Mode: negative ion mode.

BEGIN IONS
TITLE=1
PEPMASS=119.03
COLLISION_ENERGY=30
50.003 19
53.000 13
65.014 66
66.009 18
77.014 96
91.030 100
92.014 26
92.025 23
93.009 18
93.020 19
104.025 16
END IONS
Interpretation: No confident formula. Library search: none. RT = 17.5 min

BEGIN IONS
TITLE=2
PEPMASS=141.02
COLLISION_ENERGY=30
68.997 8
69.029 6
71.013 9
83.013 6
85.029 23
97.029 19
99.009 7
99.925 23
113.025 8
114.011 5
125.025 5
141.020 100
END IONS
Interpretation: By mass alone: 113.025 C5H5O3-, 97.029 C5H5O2-, 85.029 C4H5O2-. No confident formula. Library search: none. RT = 17.4 min

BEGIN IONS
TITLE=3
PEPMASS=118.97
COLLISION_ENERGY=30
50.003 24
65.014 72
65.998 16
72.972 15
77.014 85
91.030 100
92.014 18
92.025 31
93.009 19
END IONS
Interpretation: No confident formula. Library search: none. RT = 17.5 min

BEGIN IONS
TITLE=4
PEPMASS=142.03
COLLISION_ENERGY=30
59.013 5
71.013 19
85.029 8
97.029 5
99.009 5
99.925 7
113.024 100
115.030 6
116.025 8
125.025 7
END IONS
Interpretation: No confident formula. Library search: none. RT = 17.4 min

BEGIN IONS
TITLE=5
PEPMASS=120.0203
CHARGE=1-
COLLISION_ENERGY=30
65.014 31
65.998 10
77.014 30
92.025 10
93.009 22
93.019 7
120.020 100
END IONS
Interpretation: By mass alone: 92.025 C4H2N3-. No confident formula. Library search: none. RT = 17.4 min

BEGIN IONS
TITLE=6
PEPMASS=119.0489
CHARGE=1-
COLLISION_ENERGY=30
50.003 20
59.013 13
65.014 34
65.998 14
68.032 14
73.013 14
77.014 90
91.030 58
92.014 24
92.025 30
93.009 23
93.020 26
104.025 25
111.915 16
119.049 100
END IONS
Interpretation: By mass alone: 92.025 C4H2N3-, 91.030 C5H3N2-. No confident formula. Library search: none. RT = 17.5 min

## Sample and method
Source: Zea mays
Mass spectrometer: Thermo Q Exactive Orbitrap
Preparation in this study: Reversed phase LC on ACE Excel 2 C18-PFP column (100 x 2.1 mm, 2 um), Thermo Q Exactive Orbitrap, positive and negative mode.
Treatment: control temperature (normal day / normal night)
Material: Maize kernel
Method: negative mode
Time: 16 days after pollination
This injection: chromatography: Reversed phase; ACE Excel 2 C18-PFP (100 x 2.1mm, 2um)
Title: 2014 Biotron Experiment Metabolites
Repository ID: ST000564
